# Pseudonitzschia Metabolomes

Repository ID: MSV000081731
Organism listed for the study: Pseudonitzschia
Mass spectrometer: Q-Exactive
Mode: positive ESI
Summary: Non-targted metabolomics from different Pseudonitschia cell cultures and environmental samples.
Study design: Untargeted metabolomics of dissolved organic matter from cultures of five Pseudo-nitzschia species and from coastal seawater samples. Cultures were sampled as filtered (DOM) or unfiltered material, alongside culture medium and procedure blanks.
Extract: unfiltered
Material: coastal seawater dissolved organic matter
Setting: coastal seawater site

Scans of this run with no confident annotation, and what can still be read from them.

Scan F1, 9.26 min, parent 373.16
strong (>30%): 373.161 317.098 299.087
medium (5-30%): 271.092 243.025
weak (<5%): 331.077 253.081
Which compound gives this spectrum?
Formula: undetermined. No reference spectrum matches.

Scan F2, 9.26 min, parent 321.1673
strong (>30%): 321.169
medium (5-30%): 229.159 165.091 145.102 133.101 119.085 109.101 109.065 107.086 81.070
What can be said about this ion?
Fragments with one fitting formula: 165.091 C10H13O2+, 145.102 C11H13+, 133.101 C10H13+, 119.085 C9H11+, 109.101 C8H13+, 109.065 C7H9O+, 107.086 C8H11+, 81.070 C6H9+. Formula: undetermined. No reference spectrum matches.

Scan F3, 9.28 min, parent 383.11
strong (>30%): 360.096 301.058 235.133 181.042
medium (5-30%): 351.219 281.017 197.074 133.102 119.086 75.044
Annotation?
Fragments with one fitting formula: 133.102 C10H13+, 119.086 C9H11+, 75.044 C3H7O2+. Formula: undetermined. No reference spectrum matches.

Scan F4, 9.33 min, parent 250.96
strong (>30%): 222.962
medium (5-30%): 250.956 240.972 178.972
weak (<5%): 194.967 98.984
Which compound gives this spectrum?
Likely inorganic or metal-containing ion.

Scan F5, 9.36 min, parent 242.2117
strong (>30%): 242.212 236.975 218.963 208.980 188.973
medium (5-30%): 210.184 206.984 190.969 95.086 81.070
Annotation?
Fragments with one fitting formula: 95.086 C7H11+, 81.070 C6H9+. Formula: undetermined. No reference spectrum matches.

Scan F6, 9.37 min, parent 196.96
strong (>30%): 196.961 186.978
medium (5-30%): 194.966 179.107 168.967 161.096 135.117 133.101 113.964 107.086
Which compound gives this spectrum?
Formula: undetermined. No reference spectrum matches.

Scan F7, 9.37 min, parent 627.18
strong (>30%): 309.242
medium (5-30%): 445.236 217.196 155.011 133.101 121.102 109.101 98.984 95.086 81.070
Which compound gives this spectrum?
Fragments with one fitting formula: 133.101 C10H13+, 121.102 C9H13+, 109.101 C8H13+, 95.086 C7H11+, 81.070 C6H9+. Formula: undetermined. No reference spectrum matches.

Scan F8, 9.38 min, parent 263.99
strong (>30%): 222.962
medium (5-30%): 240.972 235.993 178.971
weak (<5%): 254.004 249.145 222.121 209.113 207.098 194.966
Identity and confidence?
Likely inorganic or metal-containing ion.

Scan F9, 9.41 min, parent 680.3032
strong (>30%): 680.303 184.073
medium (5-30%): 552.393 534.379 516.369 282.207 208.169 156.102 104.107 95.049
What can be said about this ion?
Fragments with one fitting formula: 156.102 C8H14NO2+, 104.107 C5H14NO+, 95.049 C6H7O+. Commonly read as 104.107 (choline), though other structures fit. Formula: undetermined. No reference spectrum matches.

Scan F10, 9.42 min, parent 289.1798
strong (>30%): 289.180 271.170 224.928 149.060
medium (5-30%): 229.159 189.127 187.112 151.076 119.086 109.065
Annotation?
Fragments with one fitting formula: 151.076 C9H11O2+, 119.086 C9H11+, 109.065 C7H9O+. Formula: undetermined. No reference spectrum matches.

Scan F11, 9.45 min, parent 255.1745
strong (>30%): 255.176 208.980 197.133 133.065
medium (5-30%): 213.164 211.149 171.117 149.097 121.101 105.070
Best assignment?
Fragments with one fitting formula: 171.117 C13H15+, 149.097 C10H13O+, 121.101 C9H13+, 105.070 C8H9+. Formula: undetermined. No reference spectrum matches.

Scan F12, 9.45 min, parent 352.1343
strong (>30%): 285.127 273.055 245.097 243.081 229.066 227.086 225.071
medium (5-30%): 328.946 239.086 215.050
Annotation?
Formula: undetermined. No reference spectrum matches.

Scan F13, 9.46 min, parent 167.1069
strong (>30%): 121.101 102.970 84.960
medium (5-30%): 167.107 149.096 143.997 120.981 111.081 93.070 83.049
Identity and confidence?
Fragments with one fitting formula: 149.096 C10H13O+, 121.101 C9H13+, 111.081 C7H11O+, 93.070 C7H9+, 83.049 C5H7O+. Formula: undetermined. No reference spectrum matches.

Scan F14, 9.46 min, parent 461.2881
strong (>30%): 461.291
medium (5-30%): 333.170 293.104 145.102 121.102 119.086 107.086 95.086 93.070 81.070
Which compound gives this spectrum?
Fragments with one fitting formula: 121.102 C9H13+, 107.086 C8H11+, 95.086 C7H11+, 93.070 C7H9+, 81.070 C6H9+. Formula: undetermined. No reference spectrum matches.

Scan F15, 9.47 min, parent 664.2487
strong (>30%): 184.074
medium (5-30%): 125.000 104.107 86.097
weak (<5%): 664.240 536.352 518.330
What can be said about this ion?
Fragments with one fitting formula: 104.107 C5H14NO+, 86.097 C5H12N+. Commonly read as 104.107 (choline), though other structures fit. Formula: undetermined. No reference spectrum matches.

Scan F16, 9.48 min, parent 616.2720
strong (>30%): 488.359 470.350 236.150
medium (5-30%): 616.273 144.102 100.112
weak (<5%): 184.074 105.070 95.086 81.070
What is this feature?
Fragments with one fitting formula: 144.102 C7H14NO2+, 100.112 C6H14N+. Formula: undetermined. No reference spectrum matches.

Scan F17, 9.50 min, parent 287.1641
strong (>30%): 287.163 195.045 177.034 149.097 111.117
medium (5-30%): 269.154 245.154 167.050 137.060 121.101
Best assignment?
Fragments with one fitting formula: 149.097 C10H13O+, 137.060 C8H9O2+, 121.101 C9H13+, 111.117 C8H15+. Formula: undetermined. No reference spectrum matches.

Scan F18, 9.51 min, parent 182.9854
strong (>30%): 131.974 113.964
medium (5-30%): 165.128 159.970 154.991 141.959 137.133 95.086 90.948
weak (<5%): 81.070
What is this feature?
Likely inorganic or metal-containing ion. A better scan would help confirm this.

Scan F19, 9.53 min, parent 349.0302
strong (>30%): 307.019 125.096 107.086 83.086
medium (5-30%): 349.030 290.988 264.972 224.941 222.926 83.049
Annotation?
Fragments with one fitting formula: 125.096 C8H13O+, 107.086 C8H11+, 83.086 C6H11+, 83.049 C5H7O+. Formula: undetermined. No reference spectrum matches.

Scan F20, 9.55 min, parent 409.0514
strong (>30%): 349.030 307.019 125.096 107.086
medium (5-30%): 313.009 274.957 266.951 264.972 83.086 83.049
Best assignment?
Fragments with one fitting formula: 125.096 C8H13O+, 107.086 C8H11+, 83.086 C6H11+, 83.049 C5H7O+. Formula: undetermined. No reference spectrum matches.

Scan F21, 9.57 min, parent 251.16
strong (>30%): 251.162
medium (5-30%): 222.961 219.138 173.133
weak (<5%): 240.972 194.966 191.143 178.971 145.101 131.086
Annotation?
Formula: undetermined. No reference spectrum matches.

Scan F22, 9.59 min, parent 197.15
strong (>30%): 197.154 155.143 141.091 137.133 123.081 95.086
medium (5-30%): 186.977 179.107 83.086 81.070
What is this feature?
Formula: undetermined. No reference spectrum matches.

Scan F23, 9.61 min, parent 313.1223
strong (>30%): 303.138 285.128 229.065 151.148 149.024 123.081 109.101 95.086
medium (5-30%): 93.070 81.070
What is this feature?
Fragments with one fitting formula: 151.148 C11H19+, 123.081 C8H11O+, 109.101 C8H13+, 95.086 C7H11+, 93.070 C7H9+, 81.070 C6H9+. Formula: undetermined. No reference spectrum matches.

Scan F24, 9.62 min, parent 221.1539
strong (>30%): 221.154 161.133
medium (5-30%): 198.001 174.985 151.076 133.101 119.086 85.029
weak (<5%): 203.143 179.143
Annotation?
Fragments with one fitting formula: 161.133 C12H17+, 151.076 C9H11O2+, 133.101 C10H13+, 119.086 C9H11+, 85.029 C4H5O2+. Formula: undetermined. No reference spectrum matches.

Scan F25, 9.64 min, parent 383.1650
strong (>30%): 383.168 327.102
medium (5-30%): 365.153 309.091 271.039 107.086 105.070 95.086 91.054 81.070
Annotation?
Fragments with one fitting formula: 107.086 C8H11+, 105.070 C8H9+, 95.086 C7H11+, 91.054 C7H7+, 81.070 C6H9+. Formula: undetermined. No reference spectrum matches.

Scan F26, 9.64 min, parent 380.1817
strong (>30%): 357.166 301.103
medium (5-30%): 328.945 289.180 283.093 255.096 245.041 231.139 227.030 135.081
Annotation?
Fragments with one fitting formula: 135.081 C9H11O+. Formula: undetermined. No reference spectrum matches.

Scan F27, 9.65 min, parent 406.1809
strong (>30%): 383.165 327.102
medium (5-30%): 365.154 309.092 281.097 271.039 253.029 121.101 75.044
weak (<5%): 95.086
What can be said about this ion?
Fragments with one fitting formula: 121.101 C9H13+, 75.044 C3H7O2+. Formula: undetermined. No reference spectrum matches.

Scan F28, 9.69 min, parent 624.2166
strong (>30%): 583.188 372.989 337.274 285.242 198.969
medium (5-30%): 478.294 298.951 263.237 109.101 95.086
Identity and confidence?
Fragments with one fitting formula: 109.101 C8H13+, 95.086 C7H11+. Formula: undetermined. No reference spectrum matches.

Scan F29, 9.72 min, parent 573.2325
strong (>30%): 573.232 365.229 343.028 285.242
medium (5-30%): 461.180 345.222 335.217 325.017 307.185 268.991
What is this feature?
Formula: undetermined. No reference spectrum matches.

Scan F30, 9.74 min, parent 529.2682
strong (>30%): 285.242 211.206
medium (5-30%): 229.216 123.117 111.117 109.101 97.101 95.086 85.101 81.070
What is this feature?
Fragments with one fitting formula: 123.117 C9H15+, 111.117 C8H15+, 109.101 C8H13+, 97.101 C7H13+, 95.086 C7H11+, 85.101 C6H13+, 81.070 C6H9+. Formula: undetermined. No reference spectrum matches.

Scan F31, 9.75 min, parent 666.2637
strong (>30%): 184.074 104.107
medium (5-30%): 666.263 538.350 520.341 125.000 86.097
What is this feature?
Fragments with one fitting formula: 104.107 C5H14NO+, 86.097 C5H12N+. Commonly read as 104.107 (choline), though other structures fit. Formula: undetermined. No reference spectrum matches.

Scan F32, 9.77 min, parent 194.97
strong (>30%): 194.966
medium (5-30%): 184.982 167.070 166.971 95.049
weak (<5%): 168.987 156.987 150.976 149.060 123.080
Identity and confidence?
Formula: undetermined. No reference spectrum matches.

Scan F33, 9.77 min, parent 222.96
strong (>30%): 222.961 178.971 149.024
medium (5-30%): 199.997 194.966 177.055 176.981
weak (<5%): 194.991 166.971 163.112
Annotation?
Formula: undetermined. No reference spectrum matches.

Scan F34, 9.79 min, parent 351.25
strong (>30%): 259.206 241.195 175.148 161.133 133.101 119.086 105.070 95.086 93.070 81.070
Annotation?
Fragments with one fitting formula: 133.101 C10H13+, 119.086 C9H11+, 105.070 C8H9+, 95.086 C7H11+, 93.070 C7H9+, 81.070 C6H9+. Formula: undetermined. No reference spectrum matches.
